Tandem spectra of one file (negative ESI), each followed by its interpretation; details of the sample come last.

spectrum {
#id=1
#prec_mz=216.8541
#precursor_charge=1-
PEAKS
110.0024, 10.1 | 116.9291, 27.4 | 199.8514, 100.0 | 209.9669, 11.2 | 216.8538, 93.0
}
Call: Reads as inorganic or metal-containing ion. RT 6.0 min. Energy setting: 30.

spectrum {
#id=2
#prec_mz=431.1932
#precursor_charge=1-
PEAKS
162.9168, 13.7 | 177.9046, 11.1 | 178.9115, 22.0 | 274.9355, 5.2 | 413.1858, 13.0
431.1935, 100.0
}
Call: Ion formula probably C20H31O10-. This scan alone may not settle the call. RT 6.0 min. Energy setting: 30.

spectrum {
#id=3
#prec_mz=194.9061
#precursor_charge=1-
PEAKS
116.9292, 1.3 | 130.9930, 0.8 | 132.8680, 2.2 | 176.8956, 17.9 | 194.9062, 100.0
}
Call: Reads as inorganic or metal-containing ion. RT 5.9 min. Energy setting: 30.

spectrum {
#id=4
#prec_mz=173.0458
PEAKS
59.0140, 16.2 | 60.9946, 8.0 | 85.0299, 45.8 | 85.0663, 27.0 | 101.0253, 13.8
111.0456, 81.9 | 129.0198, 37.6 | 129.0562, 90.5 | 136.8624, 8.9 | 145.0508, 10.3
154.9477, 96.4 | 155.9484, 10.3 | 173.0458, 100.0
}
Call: C7H9O5-; most likely C7H10O5 as [M-H]-. No structure assigned. RT 6.0 min. Energy setting: 30.
Possible structures for C7H10O5 [M-H]- (probability): 2-Oxoheptanedioic acid, O=C(O)CCCCC(=O)C(=O)O (30%); C=C(C(=O)O)C(O)CCC(=O)O (in silico) (5%); 2-(2-oxoethyl)pentanedioic acid, O=CCC(CCC(=O)O)C(=O)O (4%); O=C(O)CCC1OC(=O)CC1O (in silico) (3%); none of these (58%)
Peak assignments: m/z 59.0140 C2H3O2-; m/z 85.0299 C4H5O2- loss of C3H4O3; m/z 85.0663 C5H9O- loss of C2O4; m/z 101.0253 C4H5O3- loss of C3H4O2; m/z 111.0456 C6H7O2- loss of CH2O3; m/z 129.0198 C5H5O4- loss of C2H4O; m/z 129.0562 C6H9O3- loss of CO2; m/z 145.0508 C6H9O4- loss of CO; m/z 173.0458 precursor

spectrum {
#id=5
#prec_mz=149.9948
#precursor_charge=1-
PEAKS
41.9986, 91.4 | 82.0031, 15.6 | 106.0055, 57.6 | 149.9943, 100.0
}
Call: Ion formula probably C5N3O3-. RT 6.0 min. Energy setting: 30.

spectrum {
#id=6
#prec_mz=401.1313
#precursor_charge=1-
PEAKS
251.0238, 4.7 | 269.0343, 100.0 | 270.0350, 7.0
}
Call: Formula candidates: C17H26N2O5PS- 0.43. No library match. RT 5.9 min. Energy setting: 30.

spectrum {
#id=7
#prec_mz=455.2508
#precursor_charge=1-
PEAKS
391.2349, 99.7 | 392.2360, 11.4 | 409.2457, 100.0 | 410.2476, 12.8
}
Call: Neutral losses: CH2O2 to 409.2457, CH2O2 + H2O to 391.2349. Formula candidates: C20H39O11- 0.85; C23H40N2O3PS- 0.13. Assuming C20H39O11-: main product ions: 409.2457 C19H37O9-, 391.2349 C19H35O8-. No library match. RT 6.0 min. Energy setting: 30.

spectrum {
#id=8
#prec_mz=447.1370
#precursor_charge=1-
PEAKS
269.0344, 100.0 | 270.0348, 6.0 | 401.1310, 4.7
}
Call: Formula candidates: C25H20FN2O5- 0.52; C16H23N4O11- 0.12. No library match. RT 6.0 min. Energy setting: 30.

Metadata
Acquired on: Thermo Orbitrap Exploris 120
Material: sterilized milk culture
Treatment: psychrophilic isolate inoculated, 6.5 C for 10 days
Method: negative ion mode
Group: psychrophile
Strain: isolate B61
Sample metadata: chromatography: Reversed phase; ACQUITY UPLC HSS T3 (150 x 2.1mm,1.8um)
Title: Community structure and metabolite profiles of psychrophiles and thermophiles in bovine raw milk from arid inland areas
